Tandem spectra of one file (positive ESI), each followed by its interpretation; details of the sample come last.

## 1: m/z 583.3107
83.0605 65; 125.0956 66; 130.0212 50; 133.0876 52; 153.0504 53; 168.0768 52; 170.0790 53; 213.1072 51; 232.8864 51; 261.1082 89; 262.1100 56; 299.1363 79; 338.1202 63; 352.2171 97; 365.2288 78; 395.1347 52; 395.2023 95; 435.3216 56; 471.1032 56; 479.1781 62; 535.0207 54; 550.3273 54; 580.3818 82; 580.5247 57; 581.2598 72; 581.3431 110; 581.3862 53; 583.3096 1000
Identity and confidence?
Best ion formula, uncertain: C28H48NaO11+. This ion alone may not settle the call. Elutes at 4.2 min.

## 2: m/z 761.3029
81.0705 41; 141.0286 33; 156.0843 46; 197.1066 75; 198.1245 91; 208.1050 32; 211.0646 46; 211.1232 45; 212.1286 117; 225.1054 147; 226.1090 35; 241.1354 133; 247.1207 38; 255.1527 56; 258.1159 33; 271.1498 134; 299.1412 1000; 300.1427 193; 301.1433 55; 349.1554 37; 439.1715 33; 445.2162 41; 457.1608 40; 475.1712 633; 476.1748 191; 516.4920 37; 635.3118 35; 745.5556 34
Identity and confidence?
Main product ions: 475.1712 C23H27N2O9+, 271.1498 C9H23N2O7+, 212.1286 C11H18NO3+, 211.1232 C14H15N2+, 198.1245 C9H16N3O2+, 197.1066 C13H13N2+. C39H45N4O12+; most likely C39H44N4O12 as [M+H]+. No structure assigned. (p = 0.85). Elutes at 4.3 min.
Structure candidates for C39H44N4O12 [M+H]+, most likely first: Bilirubin glucuronide, C=CC1=C(C)C(=Cc2[nH]c(Cc3[nH]c(C=C4NC(=O)C(C)=C4C=C)c(C)c3CCC(=O)O)c(CCC(=O)OC3OC(C(=O)O)C(O)C(O)C3O)c2C)NC1=O (25%) | mono(glucosyluronic acid)bilirubin, C=CC1=C(C)C(=Cc2[nH]c(Cc3[nH]c(C=C4NC(=O)C(C)=C4C=C)c(C)c3CCC(=O)OC3OC(C(=O)O)C(O)C(O)C3O)c(CCC(=O)O)c2C)NC1=O (21%) | C=CC1=C(C)C(=Cc2[nH]c(Cc3[nH]c(C=C4NC(=O)C(C)=C4C=C)c(C)c3CCC(=O)O)c(CCC(=O)OC3C(O)OC(C(=O)O)C(O)C3O)c2C)NC1=O (6%) | not listed (48%)

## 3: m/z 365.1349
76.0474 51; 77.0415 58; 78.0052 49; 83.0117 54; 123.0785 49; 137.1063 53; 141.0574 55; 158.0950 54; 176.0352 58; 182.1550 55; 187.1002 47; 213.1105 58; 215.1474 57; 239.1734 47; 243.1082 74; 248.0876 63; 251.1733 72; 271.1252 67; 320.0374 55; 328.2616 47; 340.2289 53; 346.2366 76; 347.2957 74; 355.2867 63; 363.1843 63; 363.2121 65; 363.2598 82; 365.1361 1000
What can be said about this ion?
Best ion formula, uncertain: C20H22NaO5+. A better scan would help confirm this. Elutes at 4.3 min.

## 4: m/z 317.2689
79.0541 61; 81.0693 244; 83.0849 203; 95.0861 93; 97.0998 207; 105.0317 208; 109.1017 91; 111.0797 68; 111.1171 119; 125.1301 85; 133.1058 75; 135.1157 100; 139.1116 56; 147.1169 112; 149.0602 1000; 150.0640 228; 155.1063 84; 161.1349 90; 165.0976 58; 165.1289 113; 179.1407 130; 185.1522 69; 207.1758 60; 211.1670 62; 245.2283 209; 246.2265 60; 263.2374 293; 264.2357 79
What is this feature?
Neutral losses: 3 H2O to 263.2374. Assigned ions: 263.2374 C18H31O+, 147.1169 C11H15+, 111.1171 C8H15+, 95.0861 C7H11+, 83.0849 C6H11+, 81.0693 C6H9+. Composition C18H37O4+; not identified further. Elutes at 4.3 min.

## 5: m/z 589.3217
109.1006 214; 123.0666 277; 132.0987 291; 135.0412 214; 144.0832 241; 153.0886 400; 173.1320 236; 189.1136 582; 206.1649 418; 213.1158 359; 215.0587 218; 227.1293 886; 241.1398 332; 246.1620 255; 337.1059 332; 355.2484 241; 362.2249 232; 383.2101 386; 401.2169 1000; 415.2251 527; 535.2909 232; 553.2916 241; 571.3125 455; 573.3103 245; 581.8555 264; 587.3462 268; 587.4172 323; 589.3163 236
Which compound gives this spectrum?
Neutral losses: H2O to 571.3125, 3 H2O to 535.2909. Composition C29H49O12+; not identified further. A better scan would help confirm this. Elutes at 4.4 min.

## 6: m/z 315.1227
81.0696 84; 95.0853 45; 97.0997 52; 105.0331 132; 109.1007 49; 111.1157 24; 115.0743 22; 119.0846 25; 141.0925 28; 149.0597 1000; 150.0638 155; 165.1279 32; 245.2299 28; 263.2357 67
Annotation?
Likely Diethylene glycol dibenzoate, O=C(OCCOCCOC(=O)c1ccccc1)c1ccccc1 (C18H18O5, [M+H]+). (p = 0.80). Elutes at 4.4 min.
Structure candidates for C18H18O5 [M+H]+, most likely first: Diethylene glycol dibenzoate, O=C(OCCOCCOC(=O)c1ccccc1)c1ccccc1 (80%) | not listed (20%)

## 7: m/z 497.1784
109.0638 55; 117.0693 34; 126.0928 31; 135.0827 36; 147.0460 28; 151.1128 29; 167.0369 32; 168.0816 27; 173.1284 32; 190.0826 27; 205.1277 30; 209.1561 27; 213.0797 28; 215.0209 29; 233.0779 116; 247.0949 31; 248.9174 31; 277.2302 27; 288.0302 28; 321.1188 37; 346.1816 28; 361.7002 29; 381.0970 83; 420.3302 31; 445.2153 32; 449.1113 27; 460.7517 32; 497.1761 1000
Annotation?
Best ion formula, uncertain: C25H30NaO9+. A better scan would help confirm this. Elutes at 4.4 min.

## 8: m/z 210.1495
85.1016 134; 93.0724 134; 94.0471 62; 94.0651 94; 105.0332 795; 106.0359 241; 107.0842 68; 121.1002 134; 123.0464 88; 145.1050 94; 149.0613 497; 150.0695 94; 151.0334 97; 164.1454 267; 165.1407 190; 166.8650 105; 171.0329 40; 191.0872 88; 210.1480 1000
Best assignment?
Composition C12H20NO2+; not identified further. A better scan would help confirm this. Elutes at 4.4 min.

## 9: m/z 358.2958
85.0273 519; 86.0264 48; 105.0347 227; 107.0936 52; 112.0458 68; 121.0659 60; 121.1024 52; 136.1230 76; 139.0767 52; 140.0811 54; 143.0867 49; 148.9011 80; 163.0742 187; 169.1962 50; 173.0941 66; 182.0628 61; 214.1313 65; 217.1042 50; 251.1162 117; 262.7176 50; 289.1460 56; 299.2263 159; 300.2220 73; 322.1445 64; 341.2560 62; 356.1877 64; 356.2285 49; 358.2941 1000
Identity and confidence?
Best ion formula, uncertain: C20H40NO4+. A better scan would help confirm this. Elutes at 4.4 min.

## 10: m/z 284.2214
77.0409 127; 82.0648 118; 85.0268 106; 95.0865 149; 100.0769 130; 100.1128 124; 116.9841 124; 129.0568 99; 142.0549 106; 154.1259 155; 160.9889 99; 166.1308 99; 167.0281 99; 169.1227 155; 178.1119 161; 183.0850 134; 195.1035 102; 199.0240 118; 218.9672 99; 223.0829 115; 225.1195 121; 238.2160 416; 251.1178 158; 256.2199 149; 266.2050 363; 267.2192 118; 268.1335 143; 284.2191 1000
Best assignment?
Neutral losses: CH2O2 to 238.2160. Small ions: 169.1227 C10H17O2+, 82.0648 C5H8N+. Elutes at 4.4 min.

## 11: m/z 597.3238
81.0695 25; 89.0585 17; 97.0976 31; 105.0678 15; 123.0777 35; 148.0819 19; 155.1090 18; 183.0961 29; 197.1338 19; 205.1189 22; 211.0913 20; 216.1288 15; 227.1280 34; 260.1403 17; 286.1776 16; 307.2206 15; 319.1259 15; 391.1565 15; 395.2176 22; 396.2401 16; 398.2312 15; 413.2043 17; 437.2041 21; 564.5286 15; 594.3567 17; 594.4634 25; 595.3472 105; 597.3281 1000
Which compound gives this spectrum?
Composition C29H50NaO11+; not identified further. This ion alone may not settle the call. Elutes at 4.4 min.

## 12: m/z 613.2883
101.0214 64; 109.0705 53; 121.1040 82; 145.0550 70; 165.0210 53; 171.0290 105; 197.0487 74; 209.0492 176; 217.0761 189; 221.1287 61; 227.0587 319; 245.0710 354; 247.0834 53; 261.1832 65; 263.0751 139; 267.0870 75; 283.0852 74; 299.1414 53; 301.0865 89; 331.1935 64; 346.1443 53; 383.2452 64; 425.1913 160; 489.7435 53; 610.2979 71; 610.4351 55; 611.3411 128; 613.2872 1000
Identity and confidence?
Small ions: 171.0290 C7H7O5+. Elutes at 4.4 min.

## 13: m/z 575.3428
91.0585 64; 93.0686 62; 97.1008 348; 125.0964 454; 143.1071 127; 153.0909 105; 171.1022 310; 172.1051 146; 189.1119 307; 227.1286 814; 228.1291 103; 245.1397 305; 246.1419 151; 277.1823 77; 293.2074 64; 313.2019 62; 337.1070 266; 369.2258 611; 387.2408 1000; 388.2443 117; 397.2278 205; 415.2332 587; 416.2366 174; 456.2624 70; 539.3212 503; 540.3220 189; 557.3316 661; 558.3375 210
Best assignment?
Neutral losses: H2O to 557.3316, 2 H2O to 539.3212. Composition C29H51O11+; not identified further. Likely class: Glycerolipids. (p = 0.96). Elutes at 4.4 min.

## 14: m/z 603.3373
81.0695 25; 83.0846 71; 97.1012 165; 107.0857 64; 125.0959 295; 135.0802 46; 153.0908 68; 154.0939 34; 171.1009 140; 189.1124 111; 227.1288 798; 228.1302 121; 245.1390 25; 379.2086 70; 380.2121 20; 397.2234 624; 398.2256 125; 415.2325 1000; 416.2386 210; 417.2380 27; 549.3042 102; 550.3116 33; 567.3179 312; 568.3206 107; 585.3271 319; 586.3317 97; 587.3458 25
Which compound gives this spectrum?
Neutral losses: H2O to 585.3271, 2 H2O to 567.3179, 3 H2O to 549.3042. Assigned ions: 415.2325 C21H35O8+, 397.2234 C21H33O7+, 227.1288 C12H19O4+. Best ion formula, uncertain: C30H51O12+. Elutes at 4.5 min.

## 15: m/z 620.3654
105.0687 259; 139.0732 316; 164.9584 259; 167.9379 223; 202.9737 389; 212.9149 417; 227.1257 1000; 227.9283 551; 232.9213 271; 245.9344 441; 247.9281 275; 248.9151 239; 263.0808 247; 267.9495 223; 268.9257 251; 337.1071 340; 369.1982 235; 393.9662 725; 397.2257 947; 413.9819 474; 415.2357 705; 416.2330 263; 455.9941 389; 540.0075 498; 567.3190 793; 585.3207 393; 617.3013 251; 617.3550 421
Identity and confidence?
Best ion formula, uncertain: C30H54NO12+. A better scan would help confirm this. Much of the strong signal is not assigned to this ion. Elutes at 4.5 min.

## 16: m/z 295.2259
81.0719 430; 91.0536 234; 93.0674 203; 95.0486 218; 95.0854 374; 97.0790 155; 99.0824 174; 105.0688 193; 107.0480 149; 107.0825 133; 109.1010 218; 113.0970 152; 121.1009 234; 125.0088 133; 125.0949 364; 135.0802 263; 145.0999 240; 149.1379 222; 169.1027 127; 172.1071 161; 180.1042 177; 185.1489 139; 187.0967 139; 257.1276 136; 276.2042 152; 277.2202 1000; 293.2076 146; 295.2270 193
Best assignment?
Assigned ions: 135.0802 C9H11O+, 121.1009 C9H13+, 109.1010 C8H13+, 95.0854 C7H11+, 95.0486 C6H7O+, 91.0536 C7H7+. Best ion formula, uncertain: C18H31O3+. Much of the strong signal is not assigned to this ion. Elutes at 4.6 min.

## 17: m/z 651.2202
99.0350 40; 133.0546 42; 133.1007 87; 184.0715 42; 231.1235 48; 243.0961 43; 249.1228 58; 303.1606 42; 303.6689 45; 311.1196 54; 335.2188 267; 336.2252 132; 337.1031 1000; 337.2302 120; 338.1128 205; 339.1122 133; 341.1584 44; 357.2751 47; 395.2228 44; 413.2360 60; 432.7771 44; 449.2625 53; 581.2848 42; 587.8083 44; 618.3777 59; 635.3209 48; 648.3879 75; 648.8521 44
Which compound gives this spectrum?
Best ion formula, uncertain: C36H36NaO10+. Elutes at 4.6 min.

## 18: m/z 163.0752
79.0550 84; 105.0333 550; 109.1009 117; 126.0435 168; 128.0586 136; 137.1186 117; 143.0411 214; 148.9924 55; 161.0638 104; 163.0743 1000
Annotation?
Fragment formulas: 105.0333 C7H5O+, 79.0550 C6H7+. C10H11O2+; most likely C10H10O2 as [M+H]+. No structure assigned. Elutes at 4.6 min.

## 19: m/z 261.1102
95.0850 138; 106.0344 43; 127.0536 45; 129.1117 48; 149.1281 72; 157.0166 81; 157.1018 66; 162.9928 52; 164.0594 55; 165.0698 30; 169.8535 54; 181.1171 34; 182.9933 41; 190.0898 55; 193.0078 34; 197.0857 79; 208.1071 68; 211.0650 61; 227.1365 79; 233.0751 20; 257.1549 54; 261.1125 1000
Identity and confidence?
Small ions: 149.1281 C6H17N2O2+, 127.0536 C10H7+, 95.0850 C7H11+. Elutes at 4.7 min.

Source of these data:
Species: Homo sapiens
Acquired on: maXis
Study design: Fecal metabolomics of infants sampled at two time points, with some infants classed by rotavirus vaccine response. The design allows comparison of time points and of responders versus non-responders.
Run details: material: stool; recent antibiotic use: <6 months; extract: ethanol extraction
Data set: CMI - UVA Fecal Metabolomics 10.11.2018
